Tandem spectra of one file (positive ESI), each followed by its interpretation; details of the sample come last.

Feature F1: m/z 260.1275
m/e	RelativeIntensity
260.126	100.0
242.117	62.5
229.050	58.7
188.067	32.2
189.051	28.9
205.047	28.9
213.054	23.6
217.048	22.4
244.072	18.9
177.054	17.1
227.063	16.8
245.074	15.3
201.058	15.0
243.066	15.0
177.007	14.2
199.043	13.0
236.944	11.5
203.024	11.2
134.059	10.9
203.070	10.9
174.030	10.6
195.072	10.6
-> Ion formula probably C15H18NO3+. RT = 2.8 min

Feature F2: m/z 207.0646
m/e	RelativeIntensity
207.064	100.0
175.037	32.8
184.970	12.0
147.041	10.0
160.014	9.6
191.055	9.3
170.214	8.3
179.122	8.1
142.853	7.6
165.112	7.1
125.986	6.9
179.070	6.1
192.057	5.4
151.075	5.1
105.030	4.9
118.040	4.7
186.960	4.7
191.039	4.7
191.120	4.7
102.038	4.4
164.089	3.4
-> Likely formula C11H10O4 ([M+H]+, ion C11H11O4+). RT = 2.8 min

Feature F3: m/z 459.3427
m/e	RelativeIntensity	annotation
296.259	100.0	C18H34NO2+
459.341	86.8	precursor
314.264	27.3	C18H36NO3+
278.247	15.1	C18H32NO+
297.256	12.3	C22H33+
146.078	10.3
133.101	9.2	C10H13+
126.128	5.4
219.169	5.1	C10H23N2O3+
173.134	5.0
229.071	5.0
356.278	4.8	C20H38NO4+
145.094	4.5
263.082	4.4
425.173	4.4
195.066	4.2
260.979	4.2
457.142	4.2
330.114	4.0
227.278	3.9
233.228	3.9
385.086	3.9
-> Ion formula probably C24H47N2O6+. Likely class: Organooxygen compounds. RT = 2.9 min.
Ranked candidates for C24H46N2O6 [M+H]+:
  CCC1CCCNC(=O)C(C(C)O)C(OC2OC(C)C(O)C(N)C2O)CCC(C)CCC1: 0.15
  none of these: 0.85

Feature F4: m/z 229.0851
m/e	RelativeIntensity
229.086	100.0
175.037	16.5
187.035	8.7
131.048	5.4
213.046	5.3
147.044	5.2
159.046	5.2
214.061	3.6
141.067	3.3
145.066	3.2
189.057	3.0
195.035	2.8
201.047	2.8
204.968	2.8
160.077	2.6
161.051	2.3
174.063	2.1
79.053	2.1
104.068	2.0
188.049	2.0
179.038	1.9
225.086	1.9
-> Ion formula probably C14H13O3+. RT = 2.9 min

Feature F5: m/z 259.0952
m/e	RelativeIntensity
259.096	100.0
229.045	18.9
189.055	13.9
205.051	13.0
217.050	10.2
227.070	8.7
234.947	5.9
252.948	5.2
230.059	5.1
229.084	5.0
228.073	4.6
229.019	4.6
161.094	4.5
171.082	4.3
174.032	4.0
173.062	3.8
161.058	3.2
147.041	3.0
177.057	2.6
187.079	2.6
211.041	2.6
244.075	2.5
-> Likely formula C15H14O4 ([M+H]+, ion C15H15O4+). RT = 2.9 min

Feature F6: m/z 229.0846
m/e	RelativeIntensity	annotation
229.085	100.0	precursor
175.038	19.7	C10H7O3+ (C4H6 lost)
189.051	10.3	C11H9O3+ (C3H4 lost)
187.040	6.4
201.053	5.2	C12H9O3+ (C2H4 lost)
159.043	4.6	C10H7O2+ (C4H6O lost)
187.073	3.5	C12H11O2+ (C2H2O lost)
213.053	2.4	C13H9O3+ (CH4 lost)
173.061	2.4
115.053	2.2	C9H7+
176.041	1.9
193.966	1.7
214.062	1.6
155.083	1.5
161.046	1.5
176.022	1.5
217.026	1.4
113.055	1.3
201.094	1.3
216.077	1.2
172.077	1.2
175.069	1.2
-> Likely formula C14H12O3 ([M+H]+, ion C14H13O3+). Likely class: Coumarins and derivatives. RT = 2.9 min.
Ranked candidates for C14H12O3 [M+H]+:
  Seselin, CC1(C)C=Cc2c(ccc3ccc(=O)oc23)O1: 0.09
  angenomalin, C=C(C)C1Cc2c(ccc3ccc(=O)oc23)O1: 0.07
  none of these: 0.84

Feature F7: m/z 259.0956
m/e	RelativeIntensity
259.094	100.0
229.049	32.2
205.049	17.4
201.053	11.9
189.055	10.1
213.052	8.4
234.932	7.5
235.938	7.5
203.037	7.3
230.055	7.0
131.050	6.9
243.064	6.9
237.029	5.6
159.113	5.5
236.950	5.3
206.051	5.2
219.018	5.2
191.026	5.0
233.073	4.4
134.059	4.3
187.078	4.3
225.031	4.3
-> Likely formula C15H14O4 ([M+H]+, ion C15H15O4+). RT = 2.9 min

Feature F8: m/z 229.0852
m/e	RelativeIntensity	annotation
229.086	100.0	precursor
189.050	18.7
175.037	13.9	C10H7O3+ (C4H6 lost)
213.053	7.0	C13H9O3+ (CH4 lost)
187.036	6.8	C11H7O3+ (C3H6 lost)
159.043	6.7	C10H7O2+ (C4H6O lost)
214.059	5.2
211.074	3.1	C14H11O2+ (H2O lost)
133.062	3.1
155.084	3.0	C12H11+ (C2H2O3 lost)
175.012	2.7
176.046	2.7
148.809	1.9
200.047	1.8
208.061	1.7
131.047	1.7	C9H7O+ (C5H6O2 lost)
119.083	1.6
185.056	1.6
209.979	1.6
221.107	1.5
168.058	1.4
186.071	1.4
-> Ion formula C14H13O3+; adduct and structure open. RT = 3.0 min.
Ranked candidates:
  Seselin, CC1(C)C=Cc2c(ccc3ccc(=O)oc23)O1 as [M+H]+: 0.07
  Marmesin, CC(C)(O)C1Cc2cc3ccc(=O)oc3cc2O1 as [M+H-H2O]+: 0.05
  none of these: 0.88

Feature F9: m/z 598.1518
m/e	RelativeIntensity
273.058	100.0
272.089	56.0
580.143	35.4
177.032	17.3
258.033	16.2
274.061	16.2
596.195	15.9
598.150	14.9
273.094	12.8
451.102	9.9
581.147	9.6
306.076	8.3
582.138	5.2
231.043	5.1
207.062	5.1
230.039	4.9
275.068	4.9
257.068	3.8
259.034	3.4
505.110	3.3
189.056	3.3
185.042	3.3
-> Tentative formulas, best first: C29H28NO13+ (89% of fragment height). RT = 3.0 min

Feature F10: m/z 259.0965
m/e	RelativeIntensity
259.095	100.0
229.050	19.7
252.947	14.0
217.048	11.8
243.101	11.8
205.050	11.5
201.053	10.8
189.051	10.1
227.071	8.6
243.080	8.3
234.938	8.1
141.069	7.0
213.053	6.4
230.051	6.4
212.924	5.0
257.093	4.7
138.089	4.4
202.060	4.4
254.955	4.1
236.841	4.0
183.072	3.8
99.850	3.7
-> Ion formula C15H15O4+; adduct and structure open. RT = 3.0 min

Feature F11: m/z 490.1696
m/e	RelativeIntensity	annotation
224.106	100.0	C15H14NO+
242.116	45.3	C15H16NO2+
105.033	34.7	C7H5O+
225.110	7.2
243.119	7.1
490.170	2.9	precursor
242.063	2.6
177.052	2.4
162.136	2.4
-> Ion formula probably C24H28NO10+. RT = 3.0 min

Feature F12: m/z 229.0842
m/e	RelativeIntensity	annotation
229.085	100.0	precursor
175.039	17.2	C10H7O3+ (C4H6 lost)
213.052	16.8	C13H9O3+ (CH4 lost)
189.054	11.3	C11H9O3+ (C3H4 lost)
186.953	5.6
214.062	5.5
204.967	3.8
159.043	3.5	C10H7O2+ (C4H6O lost)
193.127	3.4
158.082	2.9
170.093	2.9
187.072	2.9
160.046	2.7
145.065	2.5	C10H9O+ (C4H4O2 lost)
183.141	2.5
136.063	2.4
226.049	2.4
196.770	2.4
214.027	2.4
155.053	2.3
189.082	2.2
139.053	2.0	C11H7+ (C3H6O3 lost)
-> Likely formula C14H12O3 ([M+H]+, ion C14H13O3+). Likely class: Coumarins and derivatives. A better scan would help confirm this. RT = 3.0 min.
Ranked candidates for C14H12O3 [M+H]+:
  Seselin, CC1(C)C=Cc2c(ccc3ccc(=O)oc23)O1: 0.08
  angenomalin, C=C(C)C1Cc2c(ccc3ccc(=O)oc23)O1: 0.07
  none of these: 0.85

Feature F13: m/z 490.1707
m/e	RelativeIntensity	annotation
224.108	100.0
105.033	94.4	C7H5O+
165.088	65.4	C10H13O2+
242.116	56.5	C15H16NO2+
225.107	56.2
207.102	50.5	C12H15O3+
387.170	35.3
229.154	29.4
161.094	28.2	C11H13O+
107.050	26.4
127.037	25.3	C6H7O3+
161.130	24.5	C12H17+
143.086	24.2
147.083	22.3
245.081	20.4
91.054	20.1	C7H7+
137.055	18.2
145.048	17.8	C6H9O4+
189.081	16.7
161.077	16.4
137.096	16.0	C9H13O+
207.061	14.9
-> Likely formula C24H27NO10 ([M+H]+, ion C24H28NO10+). A better scan would help confirm this. RT = 3.0 min.
Ranked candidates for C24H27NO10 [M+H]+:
  O=C(O)CC(=O)OCC1OC(OC(CNC(=O)c2ccccc2)c2ccccc2)C(O)C(O)C1O (in silico): 0.14
  none of these: 0.86

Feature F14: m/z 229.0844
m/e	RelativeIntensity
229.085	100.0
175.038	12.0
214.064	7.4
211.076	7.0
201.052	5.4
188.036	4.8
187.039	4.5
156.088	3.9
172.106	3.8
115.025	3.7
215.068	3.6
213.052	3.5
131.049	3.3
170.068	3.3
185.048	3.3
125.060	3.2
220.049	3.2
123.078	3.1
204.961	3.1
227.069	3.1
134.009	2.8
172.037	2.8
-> Ion formula probably C14H13O3+. RT = 3.0 min

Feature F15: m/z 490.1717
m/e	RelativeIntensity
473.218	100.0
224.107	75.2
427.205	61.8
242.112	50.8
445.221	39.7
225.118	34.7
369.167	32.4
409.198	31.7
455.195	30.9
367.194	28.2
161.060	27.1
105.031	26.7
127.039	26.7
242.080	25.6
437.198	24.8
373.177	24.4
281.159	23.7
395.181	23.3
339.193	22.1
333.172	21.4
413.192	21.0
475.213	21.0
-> Ion formula probably C24H28NO10+. A better scan would help confirm this. RT = 3.0 min

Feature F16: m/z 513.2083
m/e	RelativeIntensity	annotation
513.209	100.0	precursor
201.163	19.2	C15H21+
469.218	13.5	C25H34NaO7+ (CO2 lost)
399.175	12.4
203.177	10.6	C15H23+
495.199	7.8	C26H32NaO8+ (H2O lost)
202.166	6.0
133.050	5.3
451.209	4.0	C25H32NaO6+ (CH2O3 lost)
115.038	3.8	C5H7O3+
145.101	3.5	C11H13+
470.216	3.2
496.194	2.7
400.177	2.6
417.193	2.6
219.175	2.5
146.105	2.4
245.077	2.3
333.203	2.3
469.169	2.2
111.005	2.1	C3H4NaO3+
385.182	1.7
-> Ion formula probably C26H34NaO9+. RT = 3.0 min

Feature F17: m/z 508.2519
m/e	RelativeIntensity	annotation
473.218	100.0
427.210	48.8	C25H31O6+ (CH7NO3 lost)
161.057	44.1	C10H9O2+
455.203	37.5	C26H31O7+ (2 H2O + NH3 lost)
377.190	36.8	C21H29O6+
367.193	31.8	C16H31O9+
413.201	27.0
95.049	26.0	C6H7O+
187.074	24.0	C12H11O2+
411.214	21.5	C25H31O5+ (CH7NO4 lost)
474.220	20.7
123.081	17.8
305.186	15.9
429.221	14.8	C25H33O6+ (CH5NO3 lost)
173.131	14.5	C13H17+
369.199	14.5
409.197	14.3	C25H29O5+ (CH9NO4 lost)
201.125	14.2	C14H17O+
237.128	14.0
431.209	13.7
163.075	13.5	C10H11O2+
121.061	13.4
-> Ion formula probably C26H38NO9+. RT = 3.0 min

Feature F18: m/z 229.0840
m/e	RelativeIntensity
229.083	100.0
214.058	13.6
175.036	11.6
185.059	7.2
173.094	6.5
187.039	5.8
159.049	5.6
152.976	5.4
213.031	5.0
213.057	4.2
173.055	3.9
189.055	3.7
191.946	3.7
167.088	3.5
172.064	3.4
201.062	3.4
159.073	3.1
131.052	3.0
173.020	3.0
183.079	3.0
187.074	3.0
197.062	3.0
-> Ion formula C14H13O3+; adduct and structure open. A better scan would help confirm this. RT = 3.0 min

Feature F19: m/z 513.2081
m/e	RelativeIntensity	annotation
513.210	100.0	precursor
245.081	27.2
201.162	22.2	C15H21+
399.176	20.2
469.219	17.6	C25H34NaO7+ (CO2 lost)
495.198	14.4	C26H32NaO8+ (H2O lost)
203.179	10.2	C15H23+
417.180	6.8
227.068	6.7
159.118	4.9
496.196	4.6
145.098	4.0
175.040	3.9
493.133	3.9
199.149	3.8
199.073	3.5	C13H11O2+
219.177	3.2
429.234	3.1
133.050	2.9
206.084	2.8
435.176	2.8
451.213	2.8
-> Ion formula probably C26H34NaO9+. RT = 3.1 min

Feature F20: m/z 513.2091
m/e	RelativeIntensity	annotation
245.081	100.0	C14H13O4+
493.130	30.5
513.207	29.4	precursor
175.036	21.9
287.094	10.8
203.068	10.5	C12H11O3+
246.077	10.5
227.071	10.4
201.164	9.8
494.139	9.7
494.169	7.6
469.227	7.3
495.191	5.8	C26H32NaO8+ (H2O lost)
145.050	5.6
283.059	5.2	C16H11O5+
187.036	5.1	C9H8NaO3+
229.078	5.1
85.027	4.7	C4H5O2+
109.027	4.6	C6H5O2+
282.080	4.4
511.185	4.4
339.242	4.3
-> Ion formula probably C26H34NaO9+. A better scan would help confirm this. RT = 3.1 min

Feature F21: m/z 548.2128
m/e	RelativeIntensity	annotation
242.116	100.0	C15H16NO2+
224.106	94.9	C15H14NO+
225.107	19.9
243.119	14.1
105.033	13.7	C7H5O+
548.213	9.3	precursor
226.111	2.1
-> Ion formula probably C27H34NO11+. A better scan would help confirm this. RT = 3.1 min.
Ranked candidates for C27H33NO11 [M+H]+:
  C=Cc1ccc(C=Nc2ccc(OC3OC(CO)C(OC4OC(CO)C(O)C(O)C4O)C(O)C3O)cc2)cc1: 0.12
  none of these: 0.88

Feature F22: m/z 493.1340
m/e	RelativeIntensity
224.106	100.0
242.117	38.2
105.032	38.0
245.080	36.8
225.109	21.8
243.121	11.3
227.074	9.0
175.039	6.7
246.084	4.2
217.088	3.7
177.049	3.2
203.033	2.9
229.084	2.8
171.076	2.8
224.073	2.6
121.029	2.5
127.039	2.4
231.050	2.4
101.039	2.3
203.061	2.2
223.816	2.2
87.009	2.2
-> Ion formula probably C23H25O12+. A better scan would help confirm this. RT = 3.1 min

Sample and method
Species: Citrus sinensis
Instrument: maXis 4G
Preparation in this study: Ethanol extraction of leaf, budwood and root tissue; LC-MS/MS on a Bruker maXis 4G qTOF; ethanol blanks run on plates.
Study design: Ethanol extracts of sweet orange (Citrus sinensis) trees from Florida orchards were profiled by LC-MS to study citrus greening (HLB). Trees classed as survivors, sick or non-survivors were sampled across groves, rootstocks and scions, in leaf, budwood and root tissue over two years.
Run details: material: Roots; setting: orchard grove; extract: ethanol; strain: Valencia scion; disease rating: 5; genotype: rootstock Swingle
Study: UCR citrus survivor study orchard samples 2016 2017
